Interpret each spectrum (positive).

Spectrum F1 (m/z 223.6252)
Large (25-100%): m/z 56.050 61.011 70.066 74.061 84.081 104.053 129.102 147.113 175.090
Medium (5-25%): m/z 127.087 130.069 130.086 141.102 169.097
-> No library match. No confident formula. CE 30.

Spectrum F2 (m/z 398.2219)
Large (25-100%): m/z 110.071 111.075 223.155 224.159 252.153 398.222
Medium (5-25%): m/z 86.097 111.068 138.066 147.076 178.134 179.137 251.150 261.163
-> C17H29N6O5+; most likely C17H28N6O5 as [M+H]+. No structure assigned. What was isolated is the M+1 isotope of that ion. CE 30.

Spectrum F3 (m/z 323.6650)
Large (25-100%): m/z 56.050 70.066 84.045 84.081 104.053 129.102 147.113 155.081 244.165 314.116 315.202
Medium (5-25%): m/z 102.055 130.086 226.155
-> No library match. No confident formula. Low-mass fragments fit 102.055 C4H8NO2+, 84.081 C5H10N+, 84.045 C4H6NO+. CE 30.

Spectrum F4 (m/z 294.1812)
Large (25-100%): m/z 84.081 [C5H10N+] 294.181 [C15H24N3O3+ (precursor)]
Medium (5-25%): m/z 129.102 [C6H13N2O+ (C9H11NO2 lost)] 147.113 [C6H15N2O2+ (C9H9NO lost)] 277.154 [C15H21N2O3+ (NH3 lost)]
Small (0-5%): m/z 56.050 101.108 [C5H13N2+ (C10H11NO3 lost)] 120.081 [C8H10N+ (C7H14N2O3 lost)] 130.086 166.086 231.149 260.128 276.170
-> Tentatively Lysylphenylalanine, NCCCCC(N)C(=O)NC(Cc1ccccc1)C(=O)O or a related isomer (C15H23N3O3, [M+H]+). Likely class: Carboxylic acids and derivatives. CE 30.
Structure candidates for C15H23N3O3 [M+H]+, most likely first: Lysylphenylalanine, NCCCCC(N)C(=O)NC(Cc1ccccc1)C(=O)O, p=0.59; phenylalanyllysine, NCCCCC(NC(=O)C(N)Cc1ccccc1)C(=O)O, p=0.06; none of these, p=0.35

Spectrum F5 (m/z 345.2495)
Large (25-100%): m/z 72.081 [C4H10N+] 84.081 [C5H10N+] 129.102 [C6H13N2O+] 130.086 [C6H12NO2+] 147.113 [C6H15N2O2+ (C10H18N2O2 lost)] 171.149 [C9H19N2O+ (C7H14N2O3 lost)] 345.249 [C16H33N4O4+ (precursor)]
Medium (5-25%): m/z 86.097 [C5H12N+] 143.118 [C7H15N2O+] 175.119 [C6H15N4O2+ (C10H18O2 lost)] 199.144 [C10H19N2O2+ (C6H14N2O2 lost)] 228.170 [C11H22N3O2+ (C5H11NO2 lost)] 246.181 [C11H24N3O3+ (C5H9NO lost)]
Small (0-5%): m/z 70.066 [C4H8N+]
-> Tentatively valylvalyllysine, CC(C)C(N)C(=O)NC(C(=O)NC(CCCCN)C(=O)O)C(C)C or a related isomer (C16H32N4O4, [M+H]+). CE 30.
Structure candidates for C16H32N4O4 [M+H]+, most likely first: valylvalyllysine, CC(C)C(N)C(=O)NC(C(=O)NC(CCCCN)C(=O)O)C(C)C, p=0.65; none of these, p=0.35

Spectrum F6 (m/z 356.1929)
Large (25-100%): m/z 110.072 [C5H8N3+] 166.061 [C7H8N3O2+ (C8H18N2O3 lost)] 234.123 [C12H16N3O2+ (C3H10N2O3 lost)] 243.109 [C9H15N4O4+ (C6H11NO lost)] 251.150 [C12H19N4O2+ (C3H7NO3 lost)] 356.192 [C15H26N5O5+ (precursor)]
Medium (5-25%): m/z 86.097 [C5H12N+] 156.077 [C6H10N3O2+] 178.134 [C10H16N3+ (C5H10N2O5 lost)] 223.155 225.098 [C9H13N4O3+ (C6H13NO2 lost)] 321.155 338.182 [C15H24N5O4+ (H2O lost)]
Small (0-5%): m/z 138.066 [C6H8N3O+]
-> Tentatively CC(C)CC(N)C(=O)NC(Cc1cnc[nH]1)C(=O)NC(CO)C(=O)O or a related isomer (C15H25N5O5, [M+H]+). CE 30.
Structure candidates for C15H25N5O5 [M+H]+, most likely first: CC(C)CC(N)C(=O)NC(Cc1cnc[nH]1)C(=O)NC(CO)C(=O)O, p=0.24; none of these, p=0.76

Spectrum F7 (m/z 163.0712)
Large (25-100%): m/z 60.045 [C2H6NO+ (C3H5NO3 lost)]
Small (0-5%): m/z 70.029 76.040 145.061 163.071 [C5H11N2O4+ (precursor)]
-> Likely Serylglycine, NC(CO)C(=O)NCC(=O)O or a close isomer (C5H10N2O4, [M+H]+). CE 30.
Structure candidates for C5H10N2O4 [M+H]+, most likely first: Serylglycine, NC(CO)C(=O)NCC(=O)O, p=0.72; none of these, p=0.28

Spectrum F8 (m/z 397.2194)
Large (25-100%): m/z 110.071 [C5H8N3+] 178.134 [C10H16N3+] 223.155 251.150 [C12H19N4O2+ (C5H10N2O3 lost)] 397.219 [C17H29N6O5+ (precursor)]
Medium (5-25%): m/z 86.097 [C5H12N+] 138.066 [C6H8N3O+] 147.076 [C5H11N2O3+] 260.160 [C11H22N3O4+ (C6H7N3O lost)]
Small (0-5%): m/z 83.061 93.045 95.061 130.050 [C5H8NO3+] 206.129
-> Tentatively CCC(C)C(NC(=O)C(N)Cc1cnc[nH]1)C(=O)NC(CCC(N)=O)C(=O)O or a related isomer (C17H28N6O5, [M+H]+). Likely class: Polypeptides. CE 30.
Structure candidates for C17H28N6O5 [M+H]+, most likely first: CCC(C)C(NC(=O)C(N)Cc1cnc[nH]1)C(=O)NC(CCC(N)=O)C(=O)O, p=0.18; CC(C)CC(NC(=O)C(N)Cc1cnc[nH]1)C(=O)NC(CCC(N)=O)C(=O)O, p=0.10; none of these, p=0.72

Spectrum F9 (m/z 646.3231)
Large (25-100%): m/z 244.165 [C11H22N3O3+] 646.322 [C27H48N7O9S+ (precursor)]
Medium (5-25%): m/z 70.066 [C4H8N+] 84.081 [C5H10N+] 104.053 [C4H10NS+] 129.102 [C6H13N2O+] 130.086 [C6H12NO2+] 147.113 [C6H15N2O2+] 173.092 [C7H13N2O3+] 183.076 [C8H11N2O3+] 201.087 [C8H13N2O4+] 226.155 [C11H20N3O2+] 314.116 332.127 [C13H22N3O5S+]
-> Likely CSCCC(NC(=O)C(C)NC(=O)C(N)CCC(=O)O)C(=O)NC(C)C(=O)N1CCCC1C(=O)NC(CCCCN)C(=O)O or a close isomer (C27H47N7O9S, [M+H]+). CE 30.
Structure candidates for C27H47N7O9S [M+H]+, most likely first: CSCCC(NC(=O)C(C)NC(=O)C(N)CCC(=O)O)C(=O)NC(C)C(=O)N1CCCC1C(=O)NC(CCCCN)C(=O)O, p=0.73; none of these, p=0.27

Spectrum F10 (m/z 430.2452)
Large (25-100%): m/z 70.066 [C4H8N+] 84.081 [C5H10N+] 226.155 [C11H20N3O2+] 302.149 [C16H20N3O3+ (C6H12N2O lost)] 430.244 [C22H32N5O4+ (precursor)]
Medium (5-25%): m/z 129.102 [C6H13N2O+] 165.139 [C10H17N2+] 188.070 [C11H10NO2+] 205.097 [C11H13N2O2+] 209.128 [C11H17N2O2+] 412.233
Small (0-5%): m/z 101.108 208.144 [C11H18N3O+] 265.165
-> Likely NCCCCC(N)C(=O)N1CCCC1C(=O)NC(Cc1c[nH]c2ccccc12)C(=O)O or a close isomer (C22H31N5O4, [M+H]+). Likely class: Carboxylic acids and derivatives. CE 30.
Structure candidates for C22H31N5O4 [M+H]+, most likely first: NCCCCC(N)C(=O)N1CCCC1C(=O)NC(Cc1c[nH]c2ccccc12)C(=O)O, p=0.75; none of these, p=0.25

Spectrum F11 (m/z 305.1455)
Large (25-100%): m/z 130.050 [C5H8NO3+ (C6H13N3O3 lost)] 147.076 [C5H11N2O3+ (C6H10N2O3 lost)]
Medium (5-25%): m/z 74.061 [C3H8NO+] 84.045 [C4H6NO+] 86.061 [C4H8NO+] 101.071 [C4H9N2O+] 113.071 [C5H9N2O+ (C6H12N2O5 lost)] 131.082 [C5H11N2O2+ (C6H10N2O4 lost)] 141.066 [C6H9N2O2+ (C5H12N2O4 lost)] 159.076 [C6H11N2O3+ (C5H10N2O3 lost)] 287.135 [C11H19N4O5+ (H2O lost)]
Small (0-5%): m/z 96.045 [C5H6NO+] 248.125 305.145 [C11H21N4O6+ (precursor)]
-> Likely Gly-Thr-Gln, CC(O)C(NC(=O)CN)C(=O)NC(CCC(N)=O)C(=O)O or a close isomer (C11H20N4O6, [M+H]+). CE 30.
Structure candidates for C11H20N4O6 [M+H]+, most likely first: Gly-Thr-Gln, CC(O)C(NC(=O)CN)C(=O)NC(CCC(N)=O)C(=O)O, p=0.71; Thr-Gly-Gln, CC(O)C(N)C(=O)NCC(=O)NC(CCC(N)=O)C(=O)O, p=0.04; none of these, p=0.25

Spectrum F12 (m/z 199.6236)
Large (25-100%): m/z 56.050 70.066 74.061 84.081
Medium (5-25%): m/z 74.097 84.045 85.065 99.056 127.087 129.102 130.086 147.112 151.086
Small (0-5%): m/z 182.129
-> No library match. No confident formula. CE 30.

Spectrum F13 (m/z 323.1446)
Large (25-100%): m/z 323.144 [C12H23N2O8+ (precursor)]
Medium (5-25%): m/z 70.066 [C4H8N+] 116.071 [C5H10NO2+]
Small (0-5%): m/z 85.029 [C4H5O2+] 86.097 97.076 [C5H9N2+] 113.071 [C5H9N2O+] 114.055 115.087 [C5H11N2O+] 127.087 143.081 [C6H11N2O2+ (C6H12O6 lost)] 159.076 260.113 [C11H18NO6+ (CH5NO2 lost)] 305.134 [C12H21N2O7+ (H2O lost)]
-> Ion formula probably C12H23N2O8+. CE 30.
Structure candidates for C12H22N2O8 [M+H]+, most likely first: avenic acid A, O=C(O)C(O)CCNC(CCNC(CCO)C(=O)O)C(=O)O, p=0.14; none of these, p=0.86

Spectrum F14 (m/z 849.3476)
Large (25-100%): m/z 74.061 [C3H8NO+] 84.045 [C4H6NO+] 86.097 [C5H12N+] 203.102 [C8H15N2O4+] 231.097 [C9H15N2O5+] 244.092 [C9H14N3O5+] 245.077 [C9H13N2O6+] 346.124 [C13H20N3O8+] 588.250 716.310 849.346 [C33H53N8O18+ (precursor)]
Medium (5-25%): m/z 102.055 [C4H8NO2+] 227.066 [C9H11N2O5+] 262.103 [C9H16N3O6+]
-> C33H53N8O18+; most likely C33H52N8O18 as [M+H]+. No structure assigned. CE 30.

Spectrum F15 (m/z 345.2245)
Large (25-100%): m/z 129.102 [C6H13N2O+] 143.118 [C7H15N2O+] 175.119 [C6H15N4O2+ (C8H14N2O2 lost)] 345.224 [C14H29N6O4+ (precursor)]
Medium (5-25%): m/z 70.066 [C4H8N+] 72.081 [C4H10N+] 75.056 [C2H7N2O+] 84.081 [C5H10N+] 86.097 [C5H12N+] 116.071 [C5H10NO2+] 130.086 [C6H12NO2+] 147.113 [C6H15N2O2+ (C8H14N4O2 lost)] 158.092 [C6H12N3O2+ (C8H17N3O2 lost)] 171.149 [C9H19N2O+ (C5H10N4O3 lost)]
-> Tentatively Gly-Ile-Arg, CCC(C)C(NC(=O)CN)C(=O)NC(CCCN=C(N)N)C(=O)O or a related isomer (C14H28N6O4, [M+H]+). CE 30.
